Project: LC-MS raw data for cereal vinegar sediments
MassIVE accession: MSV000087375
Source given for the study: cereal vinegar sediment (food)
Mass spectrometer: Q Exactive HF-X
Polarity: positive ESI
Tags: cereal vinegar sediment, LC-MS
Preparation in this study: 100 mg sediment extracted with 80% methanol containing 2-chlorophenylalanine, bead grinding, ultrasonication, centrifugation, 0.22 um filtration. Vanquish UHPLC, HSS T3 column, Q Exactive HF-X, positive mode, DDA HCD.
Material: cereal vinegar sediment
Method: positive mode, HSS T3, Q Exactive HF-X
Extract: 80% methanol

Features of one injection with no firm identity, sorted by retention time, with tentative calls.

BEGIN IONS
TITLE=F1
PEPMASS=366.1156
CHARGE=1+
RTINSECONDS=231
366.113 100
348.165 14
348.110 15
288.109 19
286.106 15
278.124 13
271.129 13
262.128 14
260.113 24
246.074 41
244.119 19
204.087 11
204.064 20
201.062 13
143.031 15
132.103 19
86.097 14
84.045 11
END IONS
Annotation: Neutral losses: C6H10O5 to 204.064. Fragments with one fitting formula: 132.103 C6H14NO2+, 86.097 C5H12N+, 84.045 C4H6NO+. Commonly read as 86.097 (leucine or isoleucine immonium), 84.045 (glutamate or glutamine fragment), though other structures fit. No confident formula. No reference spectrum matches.

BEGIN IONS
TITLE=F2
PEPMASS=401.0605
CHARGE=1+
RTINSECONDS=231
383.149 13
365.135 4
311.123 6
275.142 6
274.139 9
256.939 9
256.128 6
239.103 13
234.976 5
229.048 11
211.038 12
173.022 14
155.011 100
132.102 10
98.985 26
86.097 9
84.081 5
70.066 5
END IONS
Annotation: Tentatively bis(glycerophospho)glycerol, O=P(O)(OCC(O)CO)OCC(O)COP(=O)(O)OCC(O)CO or a related isomer (C9H22O13P2, [M+H]+). Confidence 0.51.
Peak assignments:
  98.985: H4O4P+
  155.011: C3H8O5P+
  173.022: C3H10O6P+
  211.038: C6H12O6P+
  229.048: C6H14O7P+

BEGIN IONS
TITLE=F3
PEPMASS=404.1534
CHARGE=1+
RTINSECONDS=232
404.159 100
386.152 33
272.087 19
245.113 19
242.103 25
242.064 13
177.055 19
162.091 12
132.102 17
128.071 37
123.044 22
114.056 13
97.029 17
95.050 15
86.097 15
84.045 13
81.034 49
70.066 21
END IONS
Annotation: Neutral losses: C6H10O5 to 242.103. Fragments with one fitting formula: 132.102 C6H14NO2+, 128.071 C6H10NO2+, 123.044 C7H7O2+, 114.056 C5H8NO2+, 97.029 C5H5O2+, 95.050 C6H7O+, 86.097 C5H12N+, 84.045 C4H6NO+, 81.034 C5H5O+, 70.066 C4H8N+. Commonly read as 86.097 (leucine or isoleucine immonium), 84.045 (glutamate or glutamine fragment), 70.066 (proline immonium), though other structures fit. No confident formula. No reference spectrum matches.

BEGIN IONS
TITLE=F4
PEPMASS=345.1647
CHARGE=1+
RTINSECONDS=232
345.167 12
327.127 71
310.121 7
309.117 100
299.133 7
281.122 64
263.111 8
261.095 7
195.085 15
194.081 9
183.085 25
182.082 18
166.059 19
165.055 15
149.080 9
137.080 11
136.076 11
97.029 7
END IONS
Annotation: Tentative composition C15H25N2O7+. Another ion of the same compound would help confirm this. Some main peaks are unassigned, so the spectrum may be mixed.

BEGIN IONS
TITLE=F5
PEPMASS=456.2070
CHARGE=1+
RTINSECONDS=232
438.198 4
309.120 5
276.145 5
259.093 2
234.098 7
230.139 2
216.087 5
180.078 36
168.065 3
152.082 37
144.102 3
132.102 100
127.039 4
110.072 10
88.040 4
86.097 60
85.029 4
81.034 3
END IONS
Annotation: Ion C18H34NO12+, likely [M+H]+ of C18H33NO12; structure open. Confidence 0.88.
Peak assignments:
  86.097: C5H12N+
  127.039: C6H7O3+
  132.102: C6H14NO2+
  216.087: C9H14NO5+
  234.098: C9H16NO6+
  276.145: C12H22NO6+
  309.120: C12H21O9+

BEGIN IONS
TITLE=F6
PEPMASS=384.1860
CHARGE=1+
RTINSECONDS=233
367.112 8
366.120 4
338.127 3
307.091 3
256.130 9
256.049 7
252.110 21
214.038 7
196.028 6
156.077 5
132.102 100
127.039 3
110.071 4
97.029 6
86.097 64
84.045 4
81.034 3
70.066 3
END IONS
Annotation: Tentative composition C15H30NO10+. Another ion of the same compound would help confirm this. Confidence 0.60.
Peak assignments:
  84.045: C4H6NO+
  86.097: C5H12N+
  97.029: C5H5O2+
  132.102: C6H14NO2+
  252.110: C9H18NO7+

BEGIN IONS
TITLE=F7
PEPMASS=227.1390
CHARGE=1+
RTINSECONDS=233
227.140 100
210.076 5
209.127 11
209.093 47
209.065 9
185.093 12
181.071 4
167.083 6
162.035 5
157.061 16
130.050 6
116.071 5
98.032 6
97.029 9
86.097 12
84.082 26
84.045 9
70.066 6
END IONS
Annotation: Tentative composition C11H19N2O3+. Confidence 0.71.
Peak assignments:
  70.066: C4H8N+
  84.045: C4H6NO+
  84.082: C5H10N+
  86.097: C5H12N+
  97.029: C5H5O2+
  116.071: C5H10NO2+
  130.050: C5H8NO3+
  157.061: C6H9N2O3+
  167.083: C8H11N2O2+
  185.093: C8H13N2O3+
  227.140: C11H19N2O3+ (precursor)

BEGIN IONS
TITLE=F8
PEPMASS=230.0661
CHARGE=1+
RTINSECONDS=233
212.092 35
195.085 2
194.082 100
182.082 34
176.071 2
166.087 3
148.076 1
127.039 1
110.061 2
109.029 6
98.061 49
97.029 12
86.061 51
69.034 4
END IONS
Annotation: Fragments with one fitting formula: 109.029 C6H5O2+, 98.061 C5H8NO+, 97.029 C5H5O2+, 86.061 C4H8NO+. No confident formula. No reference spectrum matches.

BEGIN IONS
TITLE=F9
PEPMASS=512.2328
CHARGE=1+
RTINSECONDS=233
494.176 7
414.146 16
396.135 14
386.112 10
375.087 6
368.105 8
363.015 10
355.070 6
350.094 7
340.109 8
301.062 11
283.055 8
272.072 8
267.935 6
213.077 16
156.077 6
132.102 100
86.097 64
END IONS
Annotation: Fragments with one fitting formula: 132.102 C6H14NO2+, 86.097 C5H12N+. Commonly read as 86.097 (leucine or isoleucine immonium), though other structures fit. No confident formula. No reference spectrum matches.

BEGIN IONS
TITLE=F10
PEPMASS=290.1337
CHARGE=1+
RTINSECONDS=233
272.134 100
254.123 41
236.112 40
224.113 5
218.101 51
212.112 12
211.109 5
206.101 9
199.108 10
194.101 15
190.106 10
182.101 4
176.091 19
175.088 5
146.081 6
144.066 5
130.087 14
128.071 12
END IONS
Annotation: Fragments with one fitting formula: 146.081 C6H12NO3+, 144.066 C6H10NO3+, 130.087 C6H12NO2+, 128.071 C6H10NO2+. No confident formula. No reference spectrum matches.

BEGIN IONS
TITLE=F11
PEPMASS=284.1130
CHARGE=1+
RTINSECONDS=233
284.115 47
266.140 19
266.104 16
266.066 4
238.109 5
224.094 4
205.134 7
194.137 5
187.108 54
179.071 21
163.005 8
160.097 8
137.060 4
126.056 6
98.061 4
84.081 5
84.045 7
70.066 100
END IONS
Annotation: Tentative composition C13H18NO6+. Confidence 0.84.
Peak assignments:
  70.066: C4H8N+
  84.045: C4H6NO+
  84.081: C5H10N+
  98.061: C5H8NO+
  126.056: C6H8NO2+
  137.060: C8H9O2+
  160.097: C7H14NO3+
  179.071: C10H11O3+
  238.109: C12H16NO4+
  266.104: C13H16NO5+
  284.115: C13H18NO6+ (precursor)

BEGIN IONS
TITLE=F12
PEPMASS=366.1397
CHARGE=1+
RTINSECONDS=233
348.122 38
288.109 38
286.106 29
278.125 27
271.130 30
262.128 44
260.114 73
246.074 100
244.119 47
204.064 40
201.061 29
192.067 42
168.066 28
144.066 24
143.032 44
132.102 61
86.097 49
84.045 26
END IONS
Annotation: Tentative composition C14H24NO10+. Confidence 0.54.
Peak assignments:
  84.045: C4H6NO+
  86.097: C5H12N+
  132.102: C6H14NO2+
  144.066: C6H10NO3+
  168.066: C8H10NO3+
  192.067: C10H10NO3+
  201.061: C5H13O8+
  244.119: C11H18NO5+
  246.074: C10H14O7+•
  260.114: C11H18NO6+
  278.125: C11H20NO7+
  286.106: C13H18O7+•
  288.109: C12H18NO7+

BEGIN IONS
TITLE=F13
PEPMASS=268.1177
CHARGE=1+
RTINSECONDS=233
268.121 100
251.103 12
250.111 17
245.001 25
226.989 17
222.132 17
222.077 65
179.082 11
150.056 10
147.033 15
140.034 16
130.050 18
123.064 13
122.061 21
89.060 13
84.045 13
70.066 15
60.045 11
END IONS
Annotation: Neutral losses: C2H6O to 222.077, C6H10O4 to 122.061. Fragments with one fitting formula: 140.034 C6H6NO3+, 130.050 C5H8NO3+, 122.061 C7H8NO+, 89.060 C4H9O2+, 84.045 C4H6NO+, 70.066 C4H8N+. Commonly read as 89.060 (polyethylene glycol unit), 84.045 (glutamate or glutamine fragment), 70.066 (proline immonium), though other structures fit. No confident formula. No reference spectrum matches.

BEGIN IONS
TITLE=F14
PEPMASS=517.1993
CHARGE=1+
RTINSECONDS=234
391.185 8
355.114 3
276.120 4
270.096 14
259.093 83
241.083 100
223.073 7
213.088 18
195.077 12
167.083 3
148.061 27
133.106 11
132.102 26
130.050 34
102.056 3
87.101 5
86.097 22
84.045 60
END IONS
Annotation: Fragments with one fitting formula: 132.102 C6H14NO2+, 130.050 C5H8NO3+, 86.097 C5H12N+, 84.045 C4H6NO+. Commonly read as 86.097 (leucine or isoleucine immonium), 84.045 (glutamate or glutamine fragment), though other structures fit. Ranked ion formulas (unconfirmed): C26H33N2O7S+ (score 0.21, explains 87%). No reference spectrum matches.

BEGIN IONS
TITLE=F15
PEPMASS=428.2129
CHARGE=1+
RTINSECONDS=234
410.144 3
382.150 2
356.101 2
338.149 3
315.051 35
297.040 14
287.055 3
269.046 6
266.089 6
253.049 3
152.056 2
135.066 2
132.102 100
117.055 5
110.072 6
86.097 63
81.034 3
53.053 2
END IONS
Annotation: Fragments with one fitting formula: 132.102 C6H14NO2+, 117.055 C5H9O3+, 110.072 C5H8N3+, 86.097 C5H12N+. Commonly read as 86.097 (leucine or isoleucine immonium), though other structures fit. No confident formula. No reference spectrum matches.

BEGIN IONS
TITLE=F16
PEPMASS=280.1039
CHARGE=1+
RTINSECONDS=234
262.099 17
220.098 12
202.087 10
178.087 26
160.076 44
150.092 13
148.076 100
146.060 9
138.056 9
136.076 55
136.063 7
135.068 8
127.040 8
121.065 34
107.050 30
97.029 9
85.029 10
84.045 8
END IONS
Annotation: Tentative composition C11H14N5O4+. The call may need more than this one scan. Confidence 0.59.
Ranked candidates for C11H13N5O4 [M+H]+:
  decoyinine, C=C1OC(CO)(n2cnc3c(N)ncnc32)C(O)C1O, p=0.20
  other, p=0.80
Peak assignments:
  84.045: C4H6NO+
  85.029: C4H5O2+
  97.029: C5H5O2+
  107.050: C7H7O+
  121.065: C8H9O+
  127.040: C6H7O3+
  136.063: C5H6N5+
  136.076: C8H10NO+
  138.056: C7H8NO2+
  146.060: C9H8NO+
  148.076: C9H10NO+
  150.092: C9H12NO+

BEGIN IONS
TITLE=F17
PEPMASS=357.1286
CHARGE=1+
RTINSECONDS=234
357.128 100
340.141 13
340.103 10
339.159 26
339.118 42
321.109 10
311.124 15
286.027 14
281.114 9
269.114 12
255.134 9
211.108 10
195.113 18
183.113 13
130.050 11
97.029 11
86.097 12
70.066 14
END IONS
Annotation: Neutral losses: NH3 to 340.103, 2 H2O to 321.109, CH2O2 to 311.124. Fragments with one fitting formula: 130.050 C5H8NO3+, 97.029 C5H5O2+, 86.097 C5H12N+, 70.066 C4H8N+. Commonly read as 86.097 (leucine or isoleucine immonium), 70.066 (proline immonium), though other structures fit. No confident formula. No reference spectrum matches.

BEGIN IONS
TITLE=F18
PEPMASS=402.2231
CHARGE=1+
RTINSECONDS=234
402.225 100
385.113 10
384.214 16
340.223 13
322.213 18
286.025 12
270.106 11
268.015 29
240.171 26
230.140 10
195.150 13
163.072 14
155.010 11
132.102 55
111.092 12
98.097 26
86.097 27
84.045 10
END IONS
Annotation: Tentative composition C18H32N3O7+. Confidence 0.54.
Peak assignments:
  84.045: C4H6NO+
  86.097: C5H12N+
  98.097: C6H12N+
  111.092: C6H11N2+
  132.102: C6H14NO2+
  155.010: C5H3N2O4+
  163.072: C5H11N2O4+
  195.150: C11H19N2O+
  230.140: C11H20NO4+
  240.171: C12H22N3O2+
  322.213: C17H28N3O3+
  340.223: C17H30N3O4+
  384.214: C18H30N3O6+
  402.225: C18H32N3O7+ (precursor)

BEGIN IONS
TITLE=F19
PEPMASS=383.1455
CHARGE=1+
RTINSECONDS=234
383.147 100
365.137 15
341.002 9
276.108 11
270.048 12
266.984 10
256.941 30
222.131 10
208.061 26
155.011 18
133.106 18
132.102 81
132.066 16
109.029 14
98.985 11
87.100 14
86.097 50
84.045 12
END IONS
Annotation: Neutral losses: H2O to 365.137. Fragments with one fitting formula: 132.102 C6H14NO2+, 132.066 C5H10NO3+, 109.029 C6H5O2+, 86.097 C5H12N+, 84.045 C4H6NO+. Commonly read as 86.097 (leucine or isoleucine immonium), though other structures fit. No confident formula. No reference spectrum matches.

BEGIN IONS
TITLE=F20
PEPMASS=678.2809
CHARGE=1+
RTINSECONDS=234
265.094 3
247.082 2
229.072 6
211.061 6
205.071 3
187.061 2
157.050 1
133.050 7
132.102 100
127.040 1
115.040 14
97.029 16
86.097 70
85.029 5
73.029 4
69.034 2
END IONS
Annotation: Ranked ion formulas (unconfirmed): C26H48NO19+ (score 0.82, explains 100%). If C26H48NO19+: fragments: 229.072 C10H13O6+, 211.061 C10H11O5+, 133.050 C5H9O4+, 132.102 C6H14NO2+, 115.040 C5H7O3+, 97.029 C5H5O2+, 86.097 C5H12N+, 85.029 C4H5O2+, 73.029 C3H5O2+. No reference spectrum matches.

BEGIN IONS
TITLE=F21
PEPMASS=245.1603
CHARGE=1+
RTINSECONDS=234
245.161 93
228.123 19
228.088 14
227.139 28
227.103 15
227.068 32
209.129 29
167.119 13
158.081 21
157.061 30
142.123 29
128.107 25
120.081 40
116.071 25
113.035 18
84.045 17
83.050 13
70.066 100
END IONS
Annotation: Fragments with one fitting formula: 167.119 C9H15N2O+, 157.061 C6H9N2O3+, 142.123 C8H16NO+, 128.107 C7H14NO+, 116.071 C5H10NO2+, 113.035 C4H5N2O2+, 84.045 C4H6NO+, 70.066 C4H8N+. Commonly read as 84.045 (glutamate or glutamine fragment), 70.066 (proline immonium), though other structures fit. No confident formula. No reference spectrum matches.

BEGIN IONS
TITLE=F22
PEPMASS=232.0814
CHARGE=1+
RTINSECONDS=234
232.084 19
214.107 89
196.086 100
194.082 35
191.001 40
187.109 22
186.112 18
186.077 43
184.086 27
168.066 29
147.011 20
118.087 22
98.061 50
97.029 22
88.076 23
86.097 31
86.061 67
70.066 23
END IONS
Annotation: Tentative composition C9H14NO6+.

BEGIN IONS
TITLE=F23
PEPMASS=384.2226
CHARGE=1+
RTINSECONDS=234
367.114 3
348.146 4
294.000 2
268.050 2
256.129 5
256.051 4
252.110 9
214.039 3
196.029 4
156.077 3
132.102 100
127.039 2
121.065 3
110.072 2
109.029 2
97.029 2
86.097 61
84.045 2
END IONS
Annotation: Fragments with one fitting formula: 132.102 C6H14NO2+, 86.097 C5H12N+. Commonly read as 86.097 (leucine or isoleucine immonium), though other structures fit. Ranked ion formulas (unconfirmed): C16H34NO9+ (score 0.55, explains 55%). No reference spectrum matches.

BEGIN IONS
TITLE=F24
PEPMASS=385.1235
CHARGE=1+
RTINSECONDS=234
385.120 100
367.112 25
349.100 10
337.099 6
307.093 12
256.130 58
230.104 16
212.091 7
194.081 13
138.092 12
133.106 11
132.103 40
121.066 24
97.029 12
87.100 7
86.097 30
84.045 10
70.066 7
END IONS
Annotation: Fragments with one fitting formula: 138.092 C8H12NO+, 132.103 C6H14NO2+, 121.066 C8H9O+, 97.029 C5H5O2+, 86.097 C5H12N+, 84.045 C4H6NO+, 70.066 C4H8N+. Commonly read as 86.097 (leucine or isoleucine immonium), 84.045 (glutamate or glutamine fragment), though other structures fit. No confident formula. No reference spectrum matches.

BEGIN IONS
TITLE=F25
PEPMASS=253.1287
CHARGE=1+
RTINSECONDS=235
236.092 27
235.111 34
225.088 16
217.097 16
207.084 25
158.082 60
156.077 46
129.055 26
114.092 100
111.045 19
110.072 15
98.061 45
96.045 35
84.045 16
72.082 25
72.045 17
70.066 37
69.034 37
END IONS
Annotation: Fragments with one fitting formula: 158.082 C7H12NO3+, 156.077 C6H10N3O2+, 114.092 C6H12NO+, 110.072 C5H8N3+, 98.061 C5H8NO+, 96.045 C5H6NO+, 84.045 C4H6NO+, 72.082 C4H10N+, 72.045 C3H6NO+, 70.066 C4H8N+. Commonly read as 110.072 (histidine immonium), 84.045 (glutamate or glutamine fragment), 70.066 (proline immonium), though other structures fit. No confident formula. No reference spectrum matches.
